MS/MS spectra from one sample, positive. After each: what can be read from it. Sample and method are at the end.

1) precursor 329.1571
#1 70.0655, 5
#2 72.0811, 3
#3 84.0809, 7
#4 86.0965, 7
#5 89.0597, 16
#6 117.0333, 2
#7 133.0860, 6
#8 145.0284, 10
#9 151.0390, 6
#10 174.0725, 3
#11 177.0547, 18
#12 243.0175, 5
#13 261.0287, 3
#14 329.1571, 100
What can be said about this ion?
Fragments with one fitting formula: 89.0597 C4H9O2+, 86.0965 C5H12N+, 84.0809 C5H10N+, 72.0811 C4H10N+, 70.0655 C4H8N+. Retention 198 s.

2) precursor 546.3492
#1 70.0654, 9
#2 73.0286, 11 = C3H5O2+
#3 86.0965, 8
#4 87.0441, 34 = C4H7O2+
#5 89.0597, 100 = C4H9O2+
#6 103.0390, 6 = C4H7O3+
#7 115.0753, 34 = C6H11O2+
#8 131.0703, 5 = C6H11O3+
#9 133.0859, 52
#10 177.1123, 10 = C8H17O4+
#11 187.1076, 19
#12 219.1495, 5
#13 247.1436, 5
#14 447.3473, 4
What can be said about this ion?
[M+NH4]+ of C24H48O12; best candidate, uncertain: C=COCCOCCOCCOCCOCCOCCOCCOCCOCCOCCOCCO. Retention 199 s.
Chance of each structure for C24H48O12 [M+NH4]+: C=COCCOCCOCCOCCOCCOCCOCCOCCOCCOCCOCCO (0.52); not listed (0.48)

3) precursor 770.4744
#1 59.0496, 10 = C3H7O+
#2 81.0335, 3
#3 87.0441, 97 = C4H7O2+
#4 89.0597, 100 = C4H9O2+
#5 90.0630, 3
#6 103.0390, 4 = C4H7O3+
#7 103.0753, 10 = C5H11O2+
#8 113.0596, 5 = C6H9O2+
#9 131.0703, 24 = C6H11O3+
#10 133.0859, 59
#11 175.0965, 16 = C8H15O4+
#12 177.1121, 14 = C8H17O4+
#13 219.1225, 4
#14 447.3466, 4
Annotation?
Best ion formula, uncertain: C33H72NO18+. Retention 199 s.

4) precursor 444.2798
#1 57.0340, 3
#2 71.0494, 2
#3 72.0810, 1
#4 73.0287, 3
#5 80.0546, 1
#6 86.0965, 2
#7 87.0441, 8 = C4H7O2+
#8 89.0597, 33 = C4H9O2+
#9 101.0597, 100 = C5H9O2+
#10 102.0619, 2
#11 133.0859, 17
#12 145.0858, 2
#13 177.1122, 4 = C8H17O4+
#14 427.2539, 2
What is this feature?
Ion C19H42NO10+, likely [M+NH4]+ of C19H38O10; structure open. Retention 199 s.

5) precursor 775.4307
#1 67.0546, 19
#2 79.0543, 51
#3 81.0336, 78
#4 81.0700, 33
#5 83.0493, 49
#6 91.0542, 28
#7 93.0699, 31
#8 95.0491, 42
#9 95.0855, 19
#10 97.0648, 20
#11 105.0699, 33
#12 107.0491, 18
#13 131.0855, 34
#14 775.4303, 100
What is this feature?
Fragments with one fitting formula: 131.0855 C10H11+, 105.0699 C8H9+, 95.0855 C7H11+, 93.0699 C7H9+, 91.0542 C7H7+, 81.0700 C6H9+, 79.0543 C6H7+, 67.0546 C5H7+. Retention 200 s.

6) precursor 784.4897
#1 73.0286, 1
#2 73.0650, 2
#3 87.0441, 20 = C4H7O2+
#4 89.0597, 100 = C4H9O2+ (*CCOCCO)
#5 90.0630, 1
#6 113.0596, 1
#7 117.0909, 2
#8 131.0702, 5 = C6H11O3+
#9 133.0859, 54
#10 134.0892, 1
#11 175.0965, 3
#12 177.1121, 12 = C8H17O4+ (*CCOCCOCCOCCO)
#13 221.1385, 2
#14 447.3470, 1
Identity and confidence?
Likely HO-PEG17-OH, OCCOCCOCCOCCOCCOCCOCCOCCOCCOCCOCCOCCOCCOCCOCCOCCOCCO (C34H70O18, [M+NH4]+). Retention 200 s.
Chance of each structure for C34H70O18 [M+NH4]+: HO-PEG17-OH, OCCOCCOCCOCCOCCOCCOCCOCCOCCOCCOCCOCCOCCOCCOCCOCCOCCO (0.87); not listed (0.13)

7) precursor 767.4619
#1 73.0651, 3
#2 79.0544, 3
#3 81.0336, 5 = C5H5O+
#4 83.0493, 3
#5 87.0441, 24 = C4H7O2+
#6 89.0597, 100 = C4H9O2+ (*CCOCCO)
#7 95.0490, 3
#8 103.0389, 8 = C4H7O3+
#9 117.0910, 2
#10 131.0703, 5 = C6H11O3+
#11 133.0859, 56
#12 175.0966, 3
#13 177.1122, 10 = C8H17O4+ (*CCOCCOCCOCCO)
#14 447.3473, 3
Which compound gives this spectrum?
Likely HO-PEG17-OH, OCCOCCOCCOCCOCCOCCOCCOCCOCCOCCOCCOCCOCCOCCOCCOCCOCCO (C34H70O18, [M+H]+). Class: Organooxygen compounds. Retention 200 s.
Chance of each structure for C34H70O18 [M+H]+: HO-PEG17-OH, OCCOCCOCCOCCOCCOCCOCCOCCOCCOCCOCCOCCOCCOCCOCCOCCOCCO (0.79); not listed (0.21)

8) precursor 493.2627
#1 86.0965, 12 = C5H12N+
#2 87.0442, 8 = C4H7O2+
#3 89.0597, 25 = C4H9O2+
#4 120.0809, 5 = C8H10N+
#5 133.0859, 10
#6 151.0389, 7 = C8H7O3+
#7 206.0813, 11 = C11H12NO3+
#8 237.1208, 10 = C10H18N2NaO3+
#9 283.1259, 18
#10 350.2050, 15 = C16H29N3NaO4+
#11 396.2104, 17
#12 462.2397, 8
#13 475.2551, 6 = C22H36N4NaO6+ (loss of H2O)
#14 493.2636, 100 = C22H38N4NaO7+ precursor
What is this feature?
Best ion formula, uncertain: C22H38N4NaO7+. Retention 201 s.

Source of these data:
Organism or sample type: Homo sapiens
Instrument: Q Exactive
Study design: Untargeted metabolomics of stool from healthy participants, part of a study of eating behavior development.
Clinical group: healthy
Method: C18 RP-UHPLC, Q Exactive, positive mode
Extract: ethanol-water (9:1)
Material: stool
Project: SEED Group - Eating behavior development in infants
Tags: Metabolomics
MassIVE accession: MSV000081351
